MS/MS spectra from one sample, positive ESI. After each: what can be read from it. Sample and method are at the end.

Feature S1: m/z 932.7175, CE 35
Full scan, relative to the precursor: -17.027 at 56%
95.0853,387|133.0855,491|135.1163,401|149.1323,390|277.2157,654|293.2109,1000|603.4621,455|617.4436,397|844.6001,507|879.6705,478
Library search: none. No confident formula. Small ions: 149.1323 C11H17+, 95.0853 C7H11+. Retention time: 294 s.

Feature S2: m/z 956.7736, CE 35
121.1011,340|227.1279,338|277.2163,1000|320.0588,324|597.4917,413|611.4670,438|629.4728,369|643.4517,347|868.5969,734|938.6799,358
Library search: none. No confident formula. Retention time: 295 s.

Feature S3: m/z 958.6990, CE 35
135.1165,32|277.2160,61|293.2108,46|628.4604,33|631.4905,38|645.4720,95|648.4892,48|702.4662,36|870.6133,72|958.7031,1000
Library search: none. No confident formula. The spectrum may be mixed. Retention time: 304 s.

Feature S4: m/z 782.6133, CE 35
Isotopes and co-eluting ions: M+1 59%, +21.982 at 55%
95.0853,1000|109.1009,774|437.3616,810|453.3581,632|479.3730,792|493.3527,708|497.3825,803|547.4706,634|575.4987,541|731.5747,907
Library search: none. No confident formula. Small ions: 109.1009 C8H13+, 95.0853 C7H11+. Retention time: 307 s.

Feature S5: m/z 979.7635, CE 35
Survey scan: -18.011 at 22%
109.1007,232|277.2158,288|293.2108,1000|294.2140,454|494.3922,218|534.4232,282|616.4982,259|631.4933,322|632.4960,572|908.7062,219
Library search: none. No confident formula. Small ions: 109.1007 C8H13+. Retention time: 307 s.

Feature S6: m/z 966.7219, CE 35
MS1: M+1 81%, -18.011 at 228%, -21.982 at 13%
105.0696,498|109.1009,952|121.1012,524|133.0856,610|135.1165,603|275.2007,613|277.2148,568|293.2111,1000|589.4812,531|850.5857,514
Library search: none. No confident formula. Small ions: 109.1009 C8H13+, 105.0696 C8H9+. Retention time: 309 s.

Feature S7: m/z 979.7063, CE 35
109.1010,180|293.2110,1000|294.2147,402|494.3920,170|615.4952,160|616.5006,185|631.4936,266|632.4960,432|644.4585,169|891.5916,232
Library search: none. No confident formula. Small ions: 109.1010 C8H13+. Retention time: 314 s.

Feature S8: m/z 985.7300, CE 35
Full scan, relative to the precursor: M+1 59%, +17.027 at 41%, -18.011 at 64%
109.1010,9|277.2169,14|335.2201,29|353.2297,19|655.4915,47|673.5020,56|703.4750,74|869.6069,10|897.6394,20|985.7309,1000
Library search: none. No confident formula. Small ions: 109.1010 C8H13+. Retention time: 314 s.

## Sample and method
Sample origin: Homo sapiens
MS platform: Obitrap ID-X Tribrid
Study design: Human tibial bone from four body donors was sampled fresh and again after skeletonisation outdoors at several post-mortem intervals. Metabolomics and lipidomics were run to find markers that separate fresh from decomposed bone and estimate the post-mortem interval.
Material: tibial bone
Method: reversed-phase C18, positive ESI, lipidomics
Decomposition stage: Skeletonised
Time: 872 days post-mortem
Clinical group: deceased body donor
Project: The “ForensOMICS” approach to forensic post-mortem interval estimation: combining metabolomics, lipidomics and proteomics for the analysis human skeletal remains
